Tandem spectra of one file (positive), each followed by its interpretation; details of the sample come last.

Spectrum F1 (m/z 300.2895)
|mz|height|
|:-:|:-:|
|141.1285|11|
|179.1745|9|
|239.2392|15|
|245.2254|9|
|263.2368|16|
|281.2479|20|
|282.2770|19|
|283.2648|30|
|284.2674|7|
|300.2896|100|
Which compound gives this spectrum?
Losses from the precursor: H2O to 282.2770. Fragment formulas: 283.2648 C18H35O2+, 282.2770 C18H36NO+. Likely formula C18H37NO2 ([M+H]+, ion C18H38NO2+). RT 8.5 min.

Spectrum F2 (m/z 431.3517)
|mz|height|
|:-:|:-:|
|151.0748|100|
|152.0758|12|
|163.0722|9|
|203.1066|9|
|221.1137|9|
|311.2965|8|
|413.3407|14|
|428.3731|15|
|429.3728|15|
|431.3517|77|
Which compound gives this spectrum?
Losses from the precursor: H2O to 413.3407. Likely formula C28H46O3 ([M+H]+, ion C28H47O3+). A better scan would help confirm this. Confidence 0.79. RT 8.6 min.
Structure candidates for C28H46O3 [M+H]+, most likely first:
  Cc1c(O)cc2c(c1C)OC(C)(C(=O)CCC(C)CCCC(C)CCCC(C)C)CC2 (in silico) (0.07)
  Cc1c(O)cc2c(c1C)OC(C)(CCCC(C)CCCC(C)CCCC(C)C)CC2=O (0.04)
  none of these (0.89)

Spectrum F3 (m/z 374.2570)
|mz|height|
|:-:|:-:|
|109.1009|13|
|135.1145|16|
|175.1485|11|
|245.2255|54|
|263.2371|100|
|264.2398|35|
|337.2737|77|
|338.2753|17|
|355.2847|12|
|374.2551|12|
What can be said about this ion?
Assigned ions: 175.1485 C13H19+, 109.1009 C8H13+. Ion formula probably C25H32N3+. RT 8.6 min.

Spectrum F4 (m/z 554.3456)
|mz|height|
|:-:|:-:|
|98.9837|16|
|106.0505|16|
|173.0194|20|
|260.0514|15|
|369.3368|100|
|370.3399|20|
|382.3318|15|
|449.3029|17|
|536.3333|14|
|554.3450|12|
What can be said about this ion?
Losses from the precursor: H2O to 536.3333. Main product ions: 449.3029 C23H46O6P+, 369.3368 C23H45O3+, 106.0505 C3H8NO3+. Likely the lipid LPS 20:0 (C26H52NO9P, [M+H]+). Confidence 0.74. RT 8.7 min.

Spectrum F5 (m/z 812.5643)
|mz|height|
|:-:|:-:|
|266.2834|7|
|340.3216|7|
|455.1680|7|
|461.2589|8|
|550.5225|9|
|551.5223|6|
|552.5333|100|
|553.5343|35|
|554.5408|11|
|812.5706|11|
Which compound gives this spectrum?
Main product ions: 552.5333 C35H70NO3+, 340.3216 C21H42NO2+, 266.2834 C18H36N+. Likely formula C41H82NO12P ([M+H]+, ion C41H83NO12P+). Confidence 0.80. RT 8.7 min.

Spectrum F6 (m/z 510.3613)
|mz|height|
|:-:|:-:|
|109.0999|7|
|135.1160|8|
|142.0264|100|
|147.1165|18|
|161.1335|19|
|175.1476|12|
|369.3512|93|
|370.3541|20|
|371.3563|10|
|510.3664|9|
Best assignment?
Small ions: 161.1335 C12H17+, 147.1165 C11H15+. No formula scored well. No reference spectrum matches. RT 8.8 min.

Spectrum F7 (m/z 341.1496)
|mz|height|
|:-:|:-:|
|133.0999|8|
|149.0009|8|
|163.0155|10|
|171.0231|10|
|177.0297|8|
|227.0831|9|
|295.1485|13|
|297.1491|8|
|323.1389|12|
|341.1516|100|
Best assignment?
Losses from the precursor: H2O to 323.1389. Fragment formulas: 323.1389 C19H19N2O3+, 133.0999 C10H13+. Ion formula probably C19H21N2O4+. RT 8.9 min.

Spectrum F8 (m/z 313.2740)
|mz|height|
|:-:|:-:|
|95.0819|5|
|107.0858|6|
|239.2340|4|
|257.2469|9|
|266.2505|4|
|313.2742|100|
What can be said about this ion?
Fragment formulas: 257.2469 C16H33O2+, 107.0858 C8H11+. Likely formula C19H36O3 ([M+H]+, ion C19H37O3+). Confidence 0.77. RT 9.1 min.

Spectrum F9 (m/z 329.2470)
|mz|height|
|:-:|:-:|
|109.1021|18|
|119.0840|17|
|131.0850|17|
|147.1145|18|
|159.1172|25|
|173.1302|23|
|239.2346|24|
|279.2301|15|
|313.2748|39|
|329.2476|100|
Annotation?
Peaks explained: 279.2301 C18H31O2+, 159.1172 C12H15+, 131.0850 C10H11+, 109.1021 C8H13+. Ion formula probably C22H33O2+. RT 9.3 min.

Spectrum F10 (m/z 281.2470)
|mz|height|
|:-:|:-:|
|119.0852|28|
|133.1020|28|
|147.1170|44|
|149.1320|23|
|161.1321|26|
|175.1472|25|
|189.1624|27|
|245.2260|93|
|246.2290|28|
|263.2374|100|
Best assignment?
Losses from the precursor: H2O to 263.2374, 2 H2O to 245.2260. Main product ions: 263.2374 C18H31O+, 245.2260 C18H29+, 147.1170 C11H15+. Likely formula C18H32O2 ([M+H]+, ion C18H33O2+). Confidence 0.82. RT 9.4 min.

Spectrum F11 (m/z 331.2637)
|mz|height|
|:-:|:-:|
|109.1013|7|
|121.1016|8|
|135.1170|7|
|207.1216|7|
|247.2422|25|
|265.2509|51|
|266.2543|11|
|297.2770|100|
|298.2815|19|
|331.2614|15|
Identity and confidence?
Composition C22H35O2+; not identified further. A better scan would help confirm this. Some main peaks are unassigned, so the spectrum may be mixed. RT 9.5 min.

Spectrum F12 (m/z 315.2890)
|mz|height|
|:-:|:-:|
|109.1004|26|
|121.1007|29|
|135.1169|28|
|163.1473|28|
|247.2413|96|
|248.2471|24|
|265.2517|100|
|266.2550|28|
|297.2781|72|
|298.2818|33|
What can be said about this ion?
Losses from the precursor: H2O to 297.2781. Main product ions: 297.2781 C19H37O2+, 265.2517 C18H33O+, 247.2413 C18H31+, 121.1007 C9H13+. Tentatively methyl 11-hydroxyoctadecanoate, CCCCCCCC(O)CCCCCCCCCC(=O)OC or a related isomer (C19H38O3, [M+H]+). Confidence 0.53. RT 9.6 min.
Structure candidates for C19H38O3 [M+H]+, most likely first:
  methyl 10-hydroxyoctadecanoate, CCCCCCCCC(O)CCCCCCCCC(=O)OC (0.15)
  methyl 11-hydroxyoctadecanoate, CCCCCCCC(O)CCCCCCCCCC(=O)OC (0.11)
  Methyl 12-hydroxyoctadecanoate, CCCCCCC(O)CCCCCCCCCCC(=O)OC (0.09)
  methyl 13-hydroxyoctadecanoate, CCCCCC(O)CCCCCCCCCCCC(=O)OC (0.09)
  methyl (9R)-9-hydroxyoctadecanoate, CCCCCCCCCC(O)CCCCCCCC(=O)OC (0.09)
  none of these (0.47)

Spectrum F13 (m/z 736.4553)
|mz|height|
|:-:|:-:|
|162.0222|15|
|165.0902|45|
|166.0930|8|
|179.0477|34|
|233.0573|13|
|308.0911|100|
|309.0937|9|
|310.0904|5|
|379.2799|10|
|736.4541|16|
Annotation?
Main product ions: 165.0902 C10H13O2+, 162.0222 C5H8NO3S+. Likely formula C39H65N3O8S ([M+H]+, ion C39H66N3O8S+). Confidence 0.89. RT 9.6 min.

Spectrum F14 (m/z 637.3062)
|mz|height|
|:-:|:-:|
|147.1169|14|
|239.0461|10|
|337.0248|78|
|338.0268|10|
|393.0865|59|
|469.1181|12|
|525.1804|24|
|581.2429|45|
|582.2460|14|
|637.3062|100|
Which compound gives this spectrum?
Losses from the precursor: C4H8 to 581.2429. Peaks explained: 581.2429 C29H43O8P2+, 393.0865 C15H23O8P2+. Ion formula probably C33H51O8P2+. Confidence 0.58. RT 9.8 min.
Structure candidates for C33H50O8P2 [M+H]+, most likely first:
  CC(C)(C)c1ccc(OP2(=O)OCC3(CO2)COP(=O)(Oc2ccc(C(C)(C)C)cc2C(C)(C)C)OC3)c(C(C)(C)C)c1 (0.47)
  none of these (0.53)

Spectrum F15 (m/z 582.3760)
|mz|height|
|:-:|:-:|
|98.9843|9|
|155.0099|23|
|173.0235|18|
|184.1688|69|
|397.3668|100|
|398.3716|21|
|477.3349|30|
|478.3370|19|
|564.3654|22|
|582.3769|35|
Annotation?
Losses from the precursor: H2O to 564.3654. Peaks explained: 397.3668 C25H49O3+, 184.1688 C11H22NO+. A weak lead: LPS 22:0, C28H56NO9P, [M+H]+. Confidence 0.63. RT 9.8 min.

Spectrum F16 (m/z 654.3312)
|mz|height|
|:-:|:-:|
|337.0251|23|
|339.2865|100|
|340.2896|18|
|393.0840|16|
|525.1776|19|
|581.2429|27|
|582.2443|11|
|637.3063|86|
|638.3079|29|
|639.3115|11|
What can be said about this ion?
Losses from the precursor: NH3 to 637.3063. Main product ions: 637.3063 C33H51O8P2+, 581.2429 C29H43O8P2+, 525.1776 C25H35O8P2+, 393.0840 C15H23O8P2+, 339.2865 C21H39O3+. Ion formula probably C33H54NO8P2+. Confidence 0.66. RT 9.8 min.
Structure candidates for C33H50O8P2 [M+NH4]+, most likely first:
  CC(C)(C)c1ccc(OP2(=O)OCC3(CO2)COP(=O)(Oc2ccc(C(C)(C)C)cc2C(C)(C)C)OC3)c(C(C)(C)C)c1 (0.27)
  CC(C)(C)c1cccc(C(C)(C)C)c1OP1(=O)OCC2(CO1)COP(=O)(Oc1c(C(C)(C)C)cccc1C(C)(C)C)OC2 (in silico) (0.03)
  none of these (0.70)

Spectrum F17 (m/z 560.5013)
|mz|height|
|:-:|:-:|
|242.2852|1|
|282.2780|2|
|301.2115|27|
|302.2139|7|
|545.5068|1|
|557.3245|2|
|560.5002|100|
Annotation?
A weak lead: Cer 34:1;O2, C34H67NO3, [M+Na]+. This ion alone may not settle the call. Confidence 0.56. RT 10.0 min.

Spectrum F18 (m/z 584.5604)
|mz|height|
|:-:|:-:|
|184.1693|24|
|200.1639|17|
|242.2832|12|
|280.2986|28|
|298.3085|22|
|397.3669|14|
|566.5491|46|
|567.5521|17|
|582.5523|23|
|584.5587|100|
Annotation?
Losses from the precursor: H2O to 566.5491. Peaks explained: 566.5491 C36H72NO3+, 397.3669 C25H49O3+, 298.3085 C19H40NO+, 280.2986 C19H38N+, 200.1639 C11H22NO2+, 184.1693 C11H22NO+. Likely formula C36H73NO4 ([M+H]+, ion C36H74NO4+). Confidence 0.94. RT 10.0 min.

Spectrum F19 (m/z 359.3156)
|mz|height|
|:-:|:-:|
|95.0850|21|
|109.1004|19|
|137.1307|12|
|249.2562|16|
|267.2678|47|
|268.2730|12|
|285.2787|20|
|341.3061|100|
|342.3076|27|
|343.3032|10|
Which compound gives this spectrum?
Losses from the precursor: H2O to 341.3061. Fragments: 341.3061 C21H41O3+, 267.2678 C18H35O+. Likely the lipid MG 18:0 (C21H42O4, [M+H]+). Confidence 0.75. RT 10.2 min.

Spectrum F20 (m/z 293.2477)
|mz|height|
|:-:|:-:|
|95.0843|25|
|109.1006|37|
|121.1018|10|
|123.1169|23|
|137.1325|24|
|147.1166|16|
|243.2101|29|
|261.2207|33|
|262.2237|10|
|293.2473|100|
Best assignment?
Losses from the precursor: CH4O to 261.2207. Fragment formulas: 261.2207 C18H29O+, 243.2101 C18H27+, 109.1006 C8H13+. A weak lead: FA 18:3 methyl ester, C19H32O2, [M+H]+. Confidence 0.66. RT 10.3 min.

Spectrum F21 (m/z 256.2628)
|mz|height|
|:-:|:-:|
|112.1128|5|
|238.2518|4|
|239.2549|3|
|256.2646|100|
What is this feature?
Losses from the precursor: H2O to 238.2518. Assigned ions: 238.2518 C16H32N+, 112.1128 C7H14N+. Likely formula C16H33NO ([M+H]+, ion C16H34NO+). Confidence 0.79. RT 10.3 min.
Structure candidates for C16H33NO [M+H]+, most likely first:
  1-decyl-3-methylpiperidin-3-ol, CCCCCCCCCCN1CCCC(C)(O)C1 (0.07)
  1-decyl-1-oxidoazepan-1-ium, CCCCCCCCCC[N+]1([O-])CCCCCC1 (0.06)
  none of these (0.87)

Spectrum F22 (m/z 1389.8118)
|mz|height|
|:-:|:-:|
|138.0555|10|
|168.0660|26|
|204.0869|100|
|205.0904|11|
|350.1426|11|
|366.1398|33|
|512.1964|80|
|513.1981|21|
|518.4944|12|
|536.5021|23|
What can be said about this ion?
Tentatively Fuc-GA1 t18:0/16:1, CCCCCCC=CCCCCCCCC(=O)NC(COC1OC(CO)C(OC2OC(CO)C(OC3OC(CO)C(O)C(OC4OC(CO)C(O)C(O)C4OC4OC(C)C(O)C(O)C4O)C3NC(C)=O)C(O)C2O)C(O)C1O)C(O)C(O)CCCCCCCCCCCCCC or a related isomer (C66H120N2O28, [M+H]+). Confidence 0.52. RT 10.4 min.
Structure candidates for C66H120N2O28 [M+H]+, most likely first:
  Fuc-GA1 t18:0/16:1, CCCCCCC=CCCCCCCCC(=O)NC(COC1OC(CO)C(OC2OC(CO)C(OC3OC(CO)C(O)C(OC4OC(CO)C(O)C(O)C4OC4OC(C)C(O)C(O)C4O)C3NC(C)=O)C(O)C2O)C(O)C1O)C(O)C(O)CCCCCCCCCCCCCC (0.15)
  none of these (0.85)

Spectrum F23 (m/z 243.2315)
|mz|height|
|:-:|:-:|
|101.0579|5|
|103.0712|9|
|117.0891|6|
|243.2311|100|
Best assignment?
Ion formula probably C15H31O2+. A better scan would help confirm this. RT 10.5 min.

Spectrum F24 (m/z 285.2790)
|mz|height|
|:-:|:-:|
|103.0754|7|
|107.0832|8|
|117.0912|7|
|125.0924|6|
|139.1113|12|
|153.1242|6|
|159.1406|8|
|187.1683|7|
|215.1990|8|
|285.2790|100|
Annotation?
Main product ions: 215.1990 C13H27O2+, 187.1683 C11H23O2+, 139.1113 C9H15O+. A weak lead: FA 17:0 methyl ester, C18H36O2, [M+H]+. RT 10.9 min.

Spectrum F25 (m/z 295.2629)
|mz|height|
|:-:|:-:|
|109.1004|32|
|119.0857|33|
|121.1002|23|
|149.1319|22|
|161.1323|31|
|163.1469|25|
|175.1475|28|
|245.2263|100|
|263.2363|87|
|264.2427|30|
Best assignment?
Losses from the precursor: CH4O to 263.2363. Main product ions: 263.2363 C18H31O+, 245.2263 C18H29+, 119.0857 C9H11+, 109.1004 C8H13+. Likely formula C19H34O2 ([M+H]+, ion C19H35O2+). Confidence 0.80. RT 10.9 min.

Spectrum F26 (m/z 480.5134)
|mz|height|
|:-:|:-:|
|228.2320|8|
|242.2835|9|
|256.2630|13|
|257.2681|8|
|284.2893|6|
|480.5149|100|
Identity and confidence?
Main product ions: 256.2630 C16H34NO+, 242.2835 C16H36N+, 228.2320 C14H30NO+. Likely formula C32H65NO ([M+H]+, ion C32H66NO+). Confidence 0.89. RT 11.0 min.
Structure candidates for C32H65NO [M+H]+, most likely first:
  N-hexadecylhexadecanamide, CCCCCCCCCCCCCCCCNC(=O)CCCCCCCCCCCCCCC (0.43)
  N-tetradecyloctadecanamide, CCCCCCCCCCCCCCCCCC(=O)NCCCCCCCCCCCCCC (0.12)
  N-octadecyltetradecanamide, CCCCCCCCCCCCCCCCCCNC(=O)CCCCCCCCCCCCC (0.09)
  2-ethyl-N-hexadecyltetradecanamide, CCCCCCCCCCCCCCCCNC(=O)C(CC)CCCCCCCCCCCC (0.05)
  none of these (0.31)

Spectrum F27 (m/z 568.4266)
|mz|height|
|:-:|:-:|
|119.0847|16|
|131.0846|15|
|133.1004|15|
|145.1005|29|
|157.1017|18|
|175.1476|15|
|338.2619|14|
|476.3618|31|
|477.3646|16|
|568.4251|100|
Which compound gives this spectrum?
Losses from the precursor: C3H9NO2 to 477.3646. Small ions: 157.1017 C12H13+, 145.1005 C11H13+. No formula scored well. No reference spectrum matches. RT 11.1 min.

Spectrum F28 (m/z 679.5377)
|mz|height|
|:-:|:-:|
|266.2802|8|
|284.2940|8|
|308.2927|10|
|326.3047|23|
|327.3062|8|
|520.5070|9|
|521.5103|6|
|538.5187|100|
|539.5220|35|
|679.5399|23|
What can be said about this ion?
Losses from the precursor: C2H8NO4P to 538.5187. Main product ions: 538.5187 C34H68NO3+, 326.3047 C20H40NO2+, 308.2927 C20H38NO+. A weak lead: PE-Cer 34:0;O3, C36H75N2O7P, [M+H]+. Confidence 0.61. RT 11.1 min.

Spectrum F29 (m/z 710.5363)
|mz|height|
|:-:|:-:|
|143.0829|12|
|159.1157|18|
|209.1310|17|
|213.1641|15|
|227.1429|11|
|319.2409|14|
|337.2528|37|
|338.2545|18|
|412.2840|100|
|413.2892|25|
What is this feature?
Likely formula C44H71NO6 ([M+H]+, ion C44H72NO6+). A better scan would help confirm this. Confidence 0.78. RT 11.3 min.
Structure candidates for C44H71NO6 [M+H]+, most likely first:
  CCCCCC=CCC=CCC=CCCCCC(=O)OC1CCC2(C)C(CCC3C2CC(O)C2(C)C(C(C)CCC(=O)NCC(=O)O)CCC32)C1 (in silico) (0.13)
  none of these (0.87)

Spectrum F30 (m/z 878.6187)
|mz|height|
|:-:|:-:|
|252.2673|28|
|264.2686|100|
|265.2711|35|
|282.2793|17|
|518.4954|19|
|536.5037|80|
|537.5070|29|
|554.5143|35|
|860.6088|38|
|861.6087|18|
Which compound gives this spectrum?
Losses from the precursor: H2O to 860.6088, C12H20O10 to 554.5143. Main product ions: 860.6088 C46H86NO13+, 554.5143 C34H68NO4+, 536.5037 C34H66NO3+, 264.2686 C18H34N+. A weak lead: Hex2Cer 34:1;O3, C46H87NO14, [M+H]+. Confidence 0.88. RT 11.4 min.

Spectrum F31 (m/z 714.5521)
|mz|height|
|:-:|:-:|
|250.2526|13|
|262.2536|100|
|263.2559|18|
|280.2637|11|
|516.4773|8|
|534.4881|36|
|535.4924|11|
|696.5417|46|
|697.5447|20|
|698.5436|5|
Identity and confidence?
Losses from the precursor: H2O to 696.5417, C6H12O6 to 534.4881. A weak lead: HexCer 34:2;O3, C40H75NO9, [M+H]+. Confidence 0.51. RT 11.4 min.

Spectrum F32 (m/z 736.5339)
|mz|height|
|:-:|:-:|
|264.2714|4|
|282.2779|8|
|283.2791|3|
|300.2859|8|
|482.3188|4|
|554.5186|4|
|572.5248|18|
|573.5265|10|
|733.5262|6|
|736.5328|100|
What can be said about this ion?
A weak lead: HexCer 34:2;O3, C40H75NO9, [M+Na]+. This ion alone may not settle the call. Confidence 0.92. RT 11.4 min.

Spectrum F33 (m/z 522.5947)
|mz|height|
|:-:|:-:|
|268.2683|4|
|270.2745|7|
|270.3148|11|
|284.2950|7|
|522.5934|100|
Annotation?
Ion formula probably C36H76N+. A better scan would help confirm this. RT 11.4 min.

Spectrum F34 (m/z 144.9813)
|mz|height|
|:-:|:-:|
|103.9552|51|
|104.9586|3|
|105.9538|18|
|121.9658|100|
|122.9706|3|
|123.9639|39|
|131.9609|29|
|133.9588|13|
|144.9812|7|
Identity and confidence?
Likely inorganic or metal-containing ion. Confidence 0.80. RT 11.5 min.

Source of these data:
Organism or sample type: Homo sapiens
Acquired on: maXis
Study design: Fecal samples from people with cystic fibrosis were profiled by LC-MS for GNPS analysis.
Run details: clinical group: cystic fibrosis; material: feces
Study: CF Fecal study
